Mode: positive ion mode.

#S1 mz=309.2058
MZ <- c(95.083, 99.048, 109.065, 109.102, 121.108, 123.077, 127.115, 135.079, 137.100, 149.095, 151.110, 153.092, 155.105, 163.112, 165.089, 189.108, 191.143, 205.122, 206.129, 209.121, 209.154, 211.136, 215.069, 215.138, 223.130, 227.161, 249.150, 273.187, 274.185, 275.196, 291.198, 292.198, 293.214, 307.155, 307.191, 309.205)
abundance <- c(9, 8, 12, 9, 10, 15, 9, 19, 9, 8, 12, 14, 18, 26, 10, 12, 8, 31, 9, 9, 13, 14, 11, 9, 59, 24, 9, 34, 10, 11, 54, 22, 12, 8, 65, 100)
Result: Tentative composition C18H29O4+. RT 3.9 min.

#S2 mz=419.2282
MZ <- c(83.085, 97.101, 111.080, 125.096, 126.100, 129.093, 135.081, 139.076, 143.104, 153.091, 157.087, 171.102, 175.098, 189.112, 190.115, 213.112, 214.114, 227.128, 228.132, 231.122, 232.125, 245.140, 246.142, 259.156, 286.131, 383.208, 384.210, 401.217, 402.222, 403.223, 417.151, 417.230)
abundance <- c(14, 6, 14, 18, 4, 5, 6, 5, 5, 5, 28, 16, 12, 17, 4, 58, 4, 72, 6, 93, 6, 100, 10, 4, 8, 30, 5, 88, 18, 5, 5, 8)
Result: The ion is C20H35O9+. RT 3.9 min.
Peak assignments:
- 83.085 C6H11+
- 97.101 C7H13+
- 111.080 C7H11O+
- 125.096 C8H13O+
- 139.076 C8H11O2+
- 153.091 C9H13O2+
- 171.102 C9H15O3+
- 189.112 C9H17O4+
- 213.112 C11H17O4+
- 227.128 C12H19O4+
- 231.122 C11H19O5+
- 401.217 C20H33O8+ (loss of H2O)

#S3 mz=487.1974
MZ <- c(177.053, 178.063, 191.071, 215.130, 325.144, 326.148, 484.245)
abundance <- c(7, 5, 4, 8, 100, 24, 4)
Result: Tentative composition C26H31O9+. This scan alone may not settle the call. RT 3.9 min.
Peak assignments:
- 325.144 C20H21O4+

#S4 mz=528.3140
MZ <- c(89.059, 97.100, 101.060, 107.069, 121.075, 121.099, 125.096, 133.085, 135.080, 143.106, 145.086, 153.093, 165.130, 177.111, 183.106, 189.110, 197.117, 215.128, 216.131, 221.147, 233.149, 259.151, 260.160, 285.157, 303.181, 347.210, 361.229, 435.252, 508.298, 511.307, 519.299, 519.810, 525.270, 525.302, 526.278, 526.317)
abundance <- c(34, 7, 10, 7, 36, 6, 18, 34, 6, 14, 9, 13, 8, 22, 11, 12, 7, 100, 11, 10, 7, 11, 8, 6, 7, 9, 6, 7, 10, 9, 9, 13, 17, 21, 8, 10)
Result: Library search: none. No formula scored well. Small ions: 143.106 C8H15O2+, 125.096 C8H13O+, 121.075 C7H9N2+, 101.060 C5H9O2+, 89.059 C4H9O2+. Commonly read as 89.059 (polyethylene glycol unit), though other structures fit. RT 3.9 min.

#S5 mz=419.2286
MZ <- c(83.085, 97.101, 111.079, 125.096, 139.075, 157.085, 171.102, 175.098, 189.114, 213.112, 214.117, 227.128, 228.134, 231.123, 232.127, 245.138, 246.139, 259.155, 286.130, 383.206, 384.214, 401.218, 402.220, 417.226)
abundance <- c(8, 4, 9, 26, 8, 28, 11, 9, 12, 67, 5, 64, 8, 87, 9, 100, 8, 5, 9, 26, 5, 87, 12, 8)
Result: Tentative composition C20H35O9+. RT 3.9 min.
Peak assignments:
- 83.085 C6H11+
- 97.101 C7H13+
- 125.096 C8H13O+
- 139.075 C8H11O2+
- 157.085 C8H13O3+
- 171.102 C9H15O3+
- 213.112 C11H17O4+
- 227.128 C12H19O4+
- 231.123 C11H19O5+
- 245.138 C12H21O5+
- 259.155 C13H23O5+
- 383.206 C20H31O7+ (loss of 2 H2O)

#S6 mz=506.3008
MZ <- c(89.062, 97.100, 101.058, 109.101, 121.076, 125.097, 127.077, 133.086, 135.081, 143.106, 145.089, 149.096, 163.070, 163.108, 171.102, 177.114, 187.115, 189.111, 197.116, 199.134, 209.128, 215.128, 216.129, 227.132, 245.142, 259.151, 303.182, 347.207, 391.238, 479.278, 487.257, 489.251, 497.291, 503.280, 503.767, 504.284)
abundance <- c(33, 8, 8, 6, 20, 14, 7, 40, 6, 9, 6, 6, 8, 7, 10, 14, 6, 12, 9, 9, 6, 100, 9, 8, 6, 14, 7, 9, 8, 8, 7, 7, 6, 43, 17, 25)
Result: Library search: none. No formula scored well. Small ions: 171.102 C9H15O3+, 143.106 C8H15O2+, 133.086 C6H13O3+, 125.097 C8H13O+, 121.076 C7H9N2+, 109.101 C8H13+. Commonly read as 133.086 (polyethylene glycol unit), though other structures fit. RT 3.9 min.

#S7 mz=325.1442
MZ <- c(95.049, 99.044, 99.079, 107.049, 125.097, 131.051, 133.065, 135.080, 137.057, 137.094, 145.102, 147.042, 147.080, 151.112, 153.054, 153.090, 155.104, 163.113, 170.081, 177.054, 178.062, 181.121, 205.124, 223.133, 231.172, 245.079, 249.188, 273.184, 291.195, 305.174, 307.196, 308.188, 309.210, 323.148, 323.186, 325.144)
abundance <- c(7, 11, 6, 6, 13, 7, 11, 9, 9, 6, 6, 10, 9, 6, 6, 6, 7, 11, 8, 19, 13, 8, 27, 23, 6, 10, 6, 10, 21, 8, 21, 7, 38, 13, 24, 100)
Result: Tentative composition C20H21O4+. This scan alone may not settle the call. RT 3.9 min.

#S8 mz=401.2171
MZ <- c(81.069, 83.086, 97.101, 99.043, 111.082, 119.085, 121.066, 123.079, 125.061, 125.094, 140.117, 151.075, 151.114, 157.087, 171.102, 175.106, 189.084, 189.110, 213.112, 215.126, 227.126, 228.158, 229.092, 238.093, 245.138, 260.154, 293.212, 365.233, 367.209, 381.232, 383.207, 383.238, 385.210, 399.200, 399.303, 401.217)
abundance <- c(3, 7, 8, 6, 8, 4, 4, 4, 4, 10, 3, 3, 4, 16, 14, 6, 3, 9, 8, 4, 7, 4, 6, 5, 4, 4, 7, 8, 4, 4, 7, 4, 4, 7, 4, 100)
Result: Tentative composition C20H33O8+. RT 3.9 min.
